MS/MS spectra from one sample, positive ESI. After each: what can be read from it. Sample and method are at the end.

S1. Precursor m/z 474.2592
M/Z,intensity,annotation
474.259,100,C25H36N3O6+ precursor
222.112,63,C12H16NO3+
310.212,62,C16H28N3O3+
456.248,25,C25H34N3O5+
293.185,13,C16H25N2O3+
72.081,7,C4H10N+
146.165,6,C7H20N3+
292.201,5,C16H26N3O2+
112.076,4,C6H10NO+
236.127,4,
129.139,4,C7H17N2+
444.114,4,
75.092,4,C3H11N2+
112.112,3,C7H14N+
218.118,3,C13H16NO2+
ID: [M+H]+ of C25H35N3O6; a weak lead is NCCCN(CCCCNC(=O)CCc1ccc(O)c(O)c1)C(=O)CCc1ccc(O)c(O)c1 or something close to it. Likely class: Phenols. Estimated probability 0.52. Retention time: 3.3 min.
Structure candidates for C25H35N3O6 [M+H]+, most likely first: NCCCN(CCCCNC(=O)CCc1ccc(O)c(O)c1)C(=O)CCc1ccc(O)c(O)c1 (0.20); Di-dihydrocaffeoyl spermidine, O=C(CCc1ccc(O)c(O)c1)NCCCCNCCCNC(=O)CCc1ccc(O)c(O)c1 (0.17); NCCCNCCCCN(C(=O)CCc1ccc(O)c(O)c1)C(=O)CCc1ccc(O)c(O)c1 (0.10); NCCCCN(CCCNC(=O)CCc1ccc(O)c(O)c1)C(=O)CCc1ccc(O)c(O)c1 (0.10); other (0.43)

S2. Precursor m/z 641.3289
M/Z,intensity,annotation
641.328,100,C32H45N6O8+ precursor
129.102,87,C6H13N2O+
542.259,53,C27H36N5O7+
245.128,45,C14H17N2O2+
146.060,42,C9H8NO+
570.254,42,C28H36N5O8+
274.154,40,C15H20N3O2+
397.208,33,C18H29N4O6+
84.081,30,C5H10N+
536.286,25,C29H38N5O5+
437.218,19,
72.081,16,C4H10N+
247.144,15,C14H19N2O2+
155.081,10,C7H11N2O2+
136.075,10,C8H10NO+
101.108,9,C5H13N2+
290.150,9,C15H20N3O3+
257.127,8,
269.115,7,C13H13N6O+
423.185,6,
221.757,6,
336.153,6,
373.224,5,C20H29N4O3+
275.967,5,
103.098,5,
302.155,5,
108.917,5,
69.058,5,
66.948,4,
ID: Ion C32H45N6O8+, likely [M+H]+ of C32H44N6O8; structure open. Estimated probability 0.89. Retention time: 3.6 min.

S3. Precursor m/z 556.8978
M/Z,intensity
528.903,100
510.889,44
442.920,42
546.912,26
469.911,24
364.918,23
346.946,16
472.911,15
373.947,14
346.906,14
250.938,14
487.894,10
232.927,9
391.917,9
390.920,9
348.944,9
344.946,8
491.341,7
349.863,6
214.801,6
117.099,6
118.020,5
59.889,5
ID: Likely inorganic or metal-containing ion. Estimated probability 0.80. Retention time: 1.7 min.

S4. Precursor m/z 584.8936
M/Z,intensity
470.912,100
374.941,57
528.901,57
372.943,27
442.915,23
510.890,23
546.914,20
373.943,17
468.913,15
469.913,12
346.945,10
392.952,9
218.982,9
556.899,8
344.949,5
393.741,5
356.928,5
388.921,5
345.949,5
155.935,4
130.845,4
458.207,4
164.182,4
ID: Likely inorganic or metal-containing ion. Estimated probability 0.80. Retention time: 1.7 min.

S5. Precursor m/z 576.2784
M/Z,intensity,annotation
576.277,100,C30H42NO10+ precursor
395.208,15,C21H31O7+
413.218,12,C21H33O8+
131.161,8,
265.889,6,
193.013,6,C9H5O5+
63.911,5,
51.003,5,
ID: Tentative composition C30H42NO10+. This scan alone may not settle the call. Estimated probability 0.71. Retention time: 3.8 min.

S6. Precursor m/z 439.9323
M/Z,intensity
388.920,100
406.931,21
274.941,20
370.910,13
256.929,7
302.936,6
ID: Likely inorganic or metal-containing ion. Estimated probability 0.80. Retention time: 1.7 min.

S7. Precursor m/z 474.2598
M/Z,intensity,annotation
474.259,100,C25H36N3O6+ precursor
310.212,61,C16H28N3O3+
222.112,61,C12H16NO3+
456.248,20,C25H34N3O5+
293.185,12,C16H25N2O3+
146.165,8,C7H20N3+
292.201,6,C16H26N3O2+
112.076,6,C6H10NO+
236.128,6,C13H18NO3+
72.081,6,C4H10N+
218.117,3,C13H16NO2+
75.092,3,C3H11N2+
129.139,3,C7H17N2+
ID: [M+H]+ of C25H35N3O6; a weak lead is NCCCN(CCCCNC(=O)CCc1ccc(O)c(O)c1)C(=O)CCc1ccc(O)c(O)c1 or something close to it. Likely class: Phenols. Estimated probability 0.52. Retention time: 2.1 min.
Structure candidates for C25H35N3O6 [M+H]+, most likely first: NCCCN(CCCCNC(=O)CCc1ccc(O)c(O)c1)C(=O)CCc1ccc(O)c(O)c1 (0.20); Di-dihydrocaffeoyl spermidine, O=C(CCc1ccc(O)c(O)c1)NCCCCNCCCNC(=O)CCc1ccc(O)c(O)c1 (0.17); NCCCNCCCCN(C(=O)CCc1ccc(O)c(O)c1)C(=O)CCc1ccc(O)c(O)c1 (0.10); NCCCCN(CCCNC(=O)CCc1ccc(O)c(O)c1)C(=O)CCc1ccc(O)c(O)c1 (0.10); other (0.43)

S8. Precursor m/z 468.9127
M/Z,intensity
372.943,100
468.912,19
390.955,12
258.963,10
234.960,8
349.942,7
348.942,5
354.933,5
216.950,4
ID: Likely inorganic or metal-containing ion. Estimated probability 0.80. Retention time: 1.7 min.

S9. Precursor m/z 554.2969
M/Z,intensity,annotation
554.296,100,C29H40N5O6+ precursor
455.228,68,C24H31N4O5+
129.102,58,C6H13N2O+
483.223,45,C25H31N4O6+
310.175,41,C15H24N3O4+
146.060,36,C9H8NO+
245.128,24,C14H17N2O2+
84.081,23,C5H10N+
274.154,22,C15H20N3O2+
336.155,20,C16H22N3O5+
72.081,12,C4H10N+
290.149,8,C15H20N3O3+
247.144,8,C14H19N2O2+
293.148,6,
219.149,5,C13H19N2O+
438.201,5,C24H28N3O5+
155.081,5,C7H11N2O2+
398.206,4,C22H28N3O4+
273.123,4,C15H17N2O3+
320.159,4,
229.133,4,C14H17N2O+
101.108,3,C5H13N2+
228.101,3,C14H14NO2+
217.133,3,C13H17N2O+
147.112,3,C6H15N2O2+
257.128,3,C15H17N2O2+
410.207,3,C23H28N3O4+
373.224,3,C20H29N4O3+
120.081,3,C8H10N+
466.199,3,C25H28N3O6+
182.081,3,C9H12NO3+
ID: Tentative composition C29H40N5O6+. Estimated probability 0.69. Retention time: 3.8 min.

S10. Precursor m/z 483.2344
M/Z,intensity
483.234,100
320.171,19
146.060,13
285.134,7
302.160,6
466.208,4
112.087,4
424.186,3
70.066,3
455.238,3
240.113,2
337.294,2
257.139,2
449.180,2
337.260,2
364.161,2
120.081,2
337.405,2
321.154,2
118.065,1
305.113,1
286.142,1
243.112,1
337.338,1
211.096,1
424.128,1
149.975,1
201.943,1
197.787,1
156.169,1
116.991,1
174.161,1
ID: Precursor loses NH3 to 466.208. By mass alone: 120.081 C8H10N+, 118.065 C8H8N+, 112.087 C5H10N3+, 70.066 C4H8N+. Ranked ion formulas (unconfirmed): C24H31N6O5+ (81% of fragment height). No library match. Retention time: 3.8 min.

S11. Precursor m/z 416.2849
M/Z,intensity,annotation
133.086,100,C6H13O3+
89.060,87,C4H9O2+
371.227,49,C16H35O9+
177.112,31,C8H17O4+
416.283,14,C18H42NO9+ precursor
386.394,5,
131.071,4,C6H11O3+
ID: Ion C18H42NO9+, likely [M+NH4]+ of C18H38O9; structure open. Likely class: Organooxygen compounds. Estimated probability 0.83. Retention time: 3.8 min.
Structure candidates for C18H38O9 [M+NH4]+, most likely first: 3,6,9,12,15,18,21,24-octaoxahexacosan-1-ol, CCOCCOCCOCCOCCOCCOCCOCCOCCO (0.41); other (0.59)

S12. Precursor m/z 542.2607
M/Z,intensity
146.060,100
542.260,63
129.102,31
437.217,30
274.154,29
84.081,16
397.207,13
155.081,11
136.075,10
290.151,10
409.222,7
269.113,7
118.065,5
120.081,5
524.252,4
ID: By mass alone: 129.102 C6H13N2O+, 120.081 C8H10N+, 118.065 C8H8N+, 84.081 C5H10N+. Often a marker: 84.081 (lysine or pipecolate immonium); isomers are possible. Ranked ion formulas (unconfirmed): C27H36N5O7+ (97% of fragment height). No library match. Retention time: 3.6 min.

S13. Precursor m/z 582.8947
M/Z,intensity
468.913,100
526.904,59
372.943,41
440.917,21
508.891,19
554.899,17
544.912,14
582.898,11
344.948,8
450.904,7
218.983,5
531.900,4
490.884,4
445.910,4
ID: Likely inorganic or metal-containing ion. Estimated probability 0.80. Retention time: 1.7 min.

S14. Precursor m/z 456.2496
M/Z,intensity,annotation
456.248,100,C25H34N3O5+ precursor
292.202,47,C16H26N3O2+
222.112,40,C12H16NO3+
204.103,28,C12H14NO2+
147.044,19,C9H7O2+
438.238,16,C25H32N3O4+
310.211,16,C16H28N3O3+
337.267,14,
337.316,10,
337.233,9,
275.176,8,C16H23N2O2+
72.082,6,C4H10N+
183.826,6,
427.730,6,
126.859,6,
121.862,5,
129.016,5,
ID: Ion C25H34N3O5+, likely [M+H]+ of C25H33N3O5; structure open. Estimated probability 0.88. Retention time: 3.9 min.
Structure candidates for C25H33N3O5 [M+H]+, most likely first: O=C(C=Cc1ccc(O)cc1)NCCCNCCCCNC(=O)CCc1ccc(O)c(O)c1 (in silico) (0.13); other (0.87)

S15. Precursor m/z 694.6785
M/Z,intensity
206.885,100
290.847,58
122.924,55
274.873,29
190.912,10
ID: Likely inorganic or metal-containing ion. Estimated probability 0.80. Retention time: 1.8 min.

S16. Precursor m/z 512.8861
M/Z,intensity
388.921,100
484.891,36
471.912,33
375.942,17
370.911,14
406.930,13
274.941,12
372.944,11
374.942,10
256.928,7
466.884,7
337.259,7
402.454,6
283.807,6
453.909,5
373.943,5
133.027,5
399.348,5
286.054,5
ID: Likely inorganic or metal-containing ion. Estimated probability 0.80. Retention time: 1.7 min.

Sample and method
Organism: Ficus carica
Mass spectrometer: Orbitrap Fusion
Material: stem
Setting: botanical garden, adult live plants
Dataset: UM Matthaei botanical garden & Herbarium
Tags: Plant peptides
MassIVE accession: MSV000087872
